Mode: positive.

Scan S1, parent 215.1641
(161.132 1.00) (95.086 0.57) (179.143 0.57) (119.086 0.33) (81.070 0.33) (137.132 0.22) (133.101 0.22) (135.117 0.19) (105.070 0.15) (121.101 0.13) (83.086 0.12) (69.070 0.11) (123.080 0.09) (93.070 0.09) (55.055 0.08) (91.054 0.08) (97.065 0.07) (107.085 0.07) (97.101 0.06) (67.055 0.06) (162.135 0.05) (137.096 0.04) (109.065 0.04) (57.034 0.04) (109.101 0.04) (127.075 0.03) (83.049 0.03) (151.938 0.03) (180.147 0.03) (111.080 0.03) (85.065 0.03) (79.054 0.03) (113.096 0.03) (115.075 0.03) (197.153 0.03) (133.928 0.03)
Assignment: C12H23O3+; most likely C12H22O3 as [M+H]+. No structure assigned. Confidence 0.86. Observed at 3.1 min.
Annotated peaks: 55.055 = C4H7+ | 57.034 = C3H5O+ | 67.055 = C5H7+ | 69.070 = C5H9+ | 81.070 = C6H9+ | 83.086 = C6H11+ | 91.054 = C7H7+ | 93.070 = C7H9+ | 95.086 = C7H11+ | 97.065 = C6H9O+ | 97.101 = C7H13+ | 105.070 = C8H9+ | 107.085 = C8H11+ | 109.065 = C7H9O+ | 119.086 = C9H11+ | 121.101 = C9H13+ | 133.101 = C10H13+ | 135.117 = C10H15+ | 137.096 = C9H13O+ | 137.132 = C10H17+ | 161.132 = C12H17+ | 179.143 = C12H19O+

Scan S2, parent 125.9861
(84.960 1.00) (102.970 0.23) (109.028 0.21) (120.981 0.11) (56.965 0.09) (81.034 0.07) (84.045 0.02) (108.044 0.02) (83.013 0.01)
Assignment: Probably not a sample metabolite as such: calcium adduct ion, CaC3H4NO2+. Confidence 0.65. Observed at 3.1 min.

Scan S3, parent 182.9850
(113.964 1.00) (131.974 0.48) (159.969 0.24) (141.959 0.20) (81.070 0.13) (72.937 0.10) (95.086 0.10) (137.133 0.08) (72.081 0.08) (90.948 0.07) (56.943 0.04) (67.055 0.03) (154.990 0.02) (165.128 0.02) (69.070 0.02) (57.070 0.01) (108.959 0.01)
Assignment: Reads as inorganic or metal-containing ion. Confidence 0.80. Observed at 3.1 min.

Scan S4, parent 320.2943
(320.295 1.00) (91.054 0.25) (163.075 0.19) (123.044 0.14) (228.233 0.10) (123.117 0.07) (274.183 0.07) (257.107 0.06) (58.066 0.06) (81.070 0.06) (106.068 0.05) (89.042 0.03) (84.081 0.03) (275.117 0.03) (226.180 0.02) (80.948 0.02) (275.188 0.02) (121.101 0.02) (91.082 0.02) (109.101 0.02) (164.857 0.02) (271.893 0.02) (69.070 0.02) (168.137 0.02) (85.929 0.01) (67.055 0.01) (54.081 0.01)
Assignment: Best ion formula, uncertain: C21H38NO+. Observed at 3.1 min.

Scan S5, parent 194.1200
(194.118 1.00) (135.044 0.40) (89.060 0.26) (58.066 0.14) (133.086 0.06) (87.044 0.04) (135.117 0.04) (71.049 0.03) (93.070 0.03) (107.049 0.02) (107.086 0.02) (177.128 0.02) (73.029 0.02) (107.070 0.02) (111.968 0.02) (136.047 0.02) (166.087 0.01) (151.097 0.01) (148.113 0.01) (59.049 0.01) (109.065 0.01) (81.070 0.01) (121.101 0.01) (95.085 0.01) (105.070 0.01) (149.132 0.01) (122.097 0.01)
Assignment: C11H16NO2+; most likely C11H15NO2 as [M+H]+. No structure assigned. Confidence 0.80. Observed at 3.2 min.
Annotated peaks: 58.066 = C3H8N+ | 71.049 = C4H7O+ | 73.029 = C3H5O2+ | 87.044 = C4H7O2+ | 93.070 = C7H9+ | 107.049 = C7H7O+ | 107.086 = C8H11+ | 135.044 = C8H7O2+ | 135.117 = C10H15+ | 194.118 = C11H16NO2+ precursor
Possible structures for C11H15NO2 [M+H]+ (probability): Butyl 4-aminobenzoate, CCCCOC(=O)c1ccc(N)cc1 (0.20) | pentyl pyridine-4-carboxylate, CCCCCOC(=O)c1ccncc1 (0.04) | something else (0.76)

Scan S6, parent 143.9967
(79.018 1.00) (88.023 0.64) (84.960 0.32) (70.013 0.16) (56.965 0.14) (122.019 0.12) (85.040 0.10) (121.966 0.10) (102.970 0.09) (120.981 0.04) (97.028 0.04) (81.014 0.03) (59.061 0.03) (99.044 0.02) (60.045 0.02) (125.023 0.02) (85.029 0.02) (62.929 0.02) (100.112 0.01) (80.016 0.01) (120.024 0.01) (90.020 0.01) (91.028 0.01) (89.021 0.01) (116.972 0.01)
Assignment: Fragments with one fitting formula: 79.018 C5H3O+. Observed at 3.2 min.

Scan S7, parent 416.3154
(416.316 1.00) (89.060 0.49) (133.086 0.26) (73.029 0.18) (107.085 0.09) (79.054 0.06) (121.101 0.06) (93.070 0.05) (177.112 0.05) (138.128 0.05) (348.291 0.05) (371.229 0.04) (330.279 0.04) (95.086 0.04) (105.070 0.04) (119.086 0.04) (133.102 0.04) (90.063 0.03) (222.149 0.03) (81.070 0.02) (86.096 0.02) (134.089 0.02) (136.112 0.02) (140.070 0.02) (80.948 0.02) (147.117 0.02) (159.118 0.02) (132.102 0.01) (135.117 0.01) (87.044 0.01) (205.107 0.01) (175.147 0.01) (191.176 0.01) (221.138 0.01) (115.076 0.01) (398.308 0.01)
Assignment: Best ion formula, uncertain: C26H42NO3+. Confidence 0.63. Observed at 3.2 min.
Annotated peaks: 73.029 = C3H5O2+ | 79.054 = C6H7+ | 81.070 = C6H9+ | 93.070 = C7H9+ | 95.086 = C7H11+ | 105.070 = C8H9+ | 107.085 = C8H11+ | 119.086 = C9H11+ | 121.101 = C9H13+ | 133.102 = C10H13+ | 138.128 = C9H16N+ | 222.149 = C13H20NO2+ | 330.279 = C22H36NO+ | 348.291 = C22H38NO2+ | 416.316 = C26H42NO3+ precursor

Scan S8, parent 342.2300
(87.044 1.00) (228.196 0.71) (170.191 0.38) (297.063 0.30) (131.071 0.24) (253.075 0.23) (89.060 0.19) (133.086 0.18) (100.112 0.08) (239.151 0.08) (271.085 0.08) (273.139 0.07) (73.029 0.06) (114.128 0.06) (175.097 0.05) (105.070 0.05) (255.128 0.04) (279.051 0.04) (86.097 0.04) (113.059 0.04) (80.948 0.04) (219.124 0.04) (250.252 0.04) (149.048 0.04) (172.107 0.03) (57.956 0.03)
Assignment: Fragments with one fitting formula: 170.191 C11H24N+, 133.086 C6H13O3+, 131.071 C6H11O3+, 114.128 C7H16N+, 100.112 C6H14N+, 89.060 C4H9O2+, 87.044 C4H7O2+, 73.029 C3H5O2+. Observed at 3.2 min.

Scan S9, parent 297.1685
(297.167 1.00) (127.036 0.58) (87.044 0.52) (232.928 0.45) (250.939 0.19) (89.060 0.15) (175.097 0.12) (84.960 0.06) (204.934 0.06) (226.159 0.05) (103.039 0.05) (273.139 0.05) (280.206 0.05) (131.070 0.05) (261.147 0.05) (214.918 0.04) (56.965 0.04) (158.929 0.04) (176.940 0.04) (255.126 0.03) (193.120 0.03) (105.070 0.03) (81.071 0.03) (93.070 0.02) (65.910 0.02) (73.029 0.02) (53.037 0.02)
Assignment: Fragments with one fitting formula: 105.070 C8H9+, 103.039 C4H7O3+, 89.060 C4H9O2+, 87.044 C4H7O2+. Observed at 3.2 min.

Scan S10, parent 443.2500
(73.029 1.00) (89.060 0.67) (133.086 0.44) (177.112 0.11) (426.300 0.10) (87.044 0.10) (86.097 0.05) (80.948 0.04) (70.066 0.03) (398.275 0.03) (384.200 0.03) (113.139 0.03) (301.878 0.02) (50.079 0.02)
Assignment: C19H39O11+; most likely C19H38O11 as [M+H]+. No structure assigned. Confidence 0.76. Observed at 3.2 min.
Annotated peaks: 73.029 = C3H5O2+ | 87.044 = C4H7O2+ | 89.060 = C4H9O2+ | 133.086 = C6H13O3+ | 177.112 = C8H17O4+
Possible structures for C19H38O11 [M+H]+ (probability): O=COCCOCCOCCOCCOCCOCCOCCOCCOCCO (in silico) (0.17) | O=C(O)CCOCCOCCOCCOCCOCCOCCOCCOCCO (0.05) | something else (0.78)

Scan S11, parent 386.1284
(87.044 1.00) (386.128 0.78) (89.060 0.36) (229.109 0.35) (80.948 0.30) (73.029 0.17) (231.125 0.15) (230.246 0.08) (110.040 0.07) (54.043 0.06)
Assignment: C18H20N5O3S+; most likely C18H19N5O3S as [M+H]+. No structure assigned. A better scan would help confirm this. Confidence 0.75. Observed at 3.2 min.
Annotated peaks: 73.029 = C3H5O2+ | 87.044 = C4H7O2+ | 229.109 = C12H13N4O+ | 231.125 = C12H15N4O+ | 386.128 = C18H20N5O3S+ precursor
Possible structures for C18H19N5O3S [M+H]+ (probability): Nc1ccc(S(=O)(=O)Nc2nc3ccccc3nc2N2CCOCC2)cc1 (0.22) | something else (0.78)

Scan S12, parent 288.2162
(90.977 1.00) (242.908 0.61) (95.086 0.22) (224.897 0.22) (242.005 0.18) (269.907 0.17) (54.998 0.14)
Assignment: Ion formula C15H30NO4+; adduct and structure open. A better scan would help confirm this. Some main peaks are unassigned, so the spectrum may be mixed. Observed at 3.2 min.

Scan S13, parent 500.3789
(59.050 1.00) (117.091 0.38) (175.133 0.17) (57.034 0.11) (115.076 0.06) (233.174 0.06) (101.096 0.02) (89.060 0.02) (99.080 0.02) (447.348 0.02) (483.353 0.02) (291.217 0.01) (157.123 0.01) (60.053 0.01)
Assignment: [M+NH4]+ of C24H50O9, probably PPG (8), CC(O)COC(C)COC(C)COC(C)COC(C)COC(C)COC(C)COC(C)CO. Class: Organooxygen compounds. Confidence 0.72. Observed at 3.3 min.
Annotated peaks: 57.034 = C3H5O+ | 59.050 = C3H7O+ | 115.076 = C6H11O2+ | 117.091 = C6H13O2+ | 175.133 = C9H19O3+ | 233.174 = C12H25O4+
Possible structures for C24H50O9 [M+NH4]+ (probability): PPG (8), CC(O)COC(C)COC(C)COC(C)COC(C)COC(C)COC(C)COC(C)CO (0.72) | CC(O)COC(C)COC(C)COC(C)COCC(C)OCC(C)OCC(C)OCC(C)O (0.06) | something else (0.22)

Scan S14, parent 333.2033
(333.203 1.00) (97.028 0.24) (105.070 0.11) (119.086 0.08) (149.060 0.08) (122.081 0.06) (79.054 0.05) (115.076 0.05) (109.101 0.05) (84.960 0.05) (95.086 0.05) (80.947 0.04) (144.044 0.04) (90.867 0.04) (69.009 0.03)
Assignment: Fragments with one fitting formula: 122.081 C4H12NO3+, 119.086 C9H11+, 115.076 C6H11O2+, 109.101 C8H13+, 105.070 C8H9+, 97.028 C5H5O2+, 95.086 C7H11+, 79.054 C6H7+. Observed at 3.3 min.

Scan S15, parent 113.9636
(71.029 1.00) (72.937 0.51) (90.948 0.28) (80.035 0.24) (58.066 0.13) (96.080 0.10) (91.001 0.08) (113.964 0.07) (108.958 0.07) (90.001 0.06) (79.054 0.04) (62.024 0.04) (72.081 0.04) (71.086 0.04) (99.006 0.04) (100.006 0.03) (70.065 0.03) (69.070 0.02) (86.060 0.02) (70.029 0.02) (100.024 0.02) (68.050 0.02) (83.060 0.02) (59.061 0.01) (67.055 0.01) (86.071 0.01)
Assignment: Not annotated. Observed at 3.3 min.

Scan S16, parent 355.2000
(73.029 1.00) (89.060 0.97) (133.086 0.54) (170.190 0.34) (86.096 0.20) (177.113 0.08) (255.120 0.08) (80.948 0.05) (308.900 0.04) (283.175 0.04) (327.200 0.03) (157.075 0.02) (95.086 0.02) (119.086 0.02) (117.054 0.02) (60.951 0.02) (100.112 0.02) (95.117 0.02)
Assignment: Fragments with one fitting formula: 170.190 C11H24N+, 133.086 C6H13O3+, 89.060 C4H9O2+, 86.096 C5H12N+, 73.029 C3H5O2+. Observed at 3.3 min.

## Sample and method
Source given for the study: environmental samples
MS platform: Q Exactive
Preparation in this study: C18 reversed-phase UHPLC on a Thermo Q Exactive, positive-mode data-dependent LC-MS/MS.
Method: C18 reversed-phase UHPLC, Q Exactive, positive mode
Project: EMP 500 Metabolomics
MassIVE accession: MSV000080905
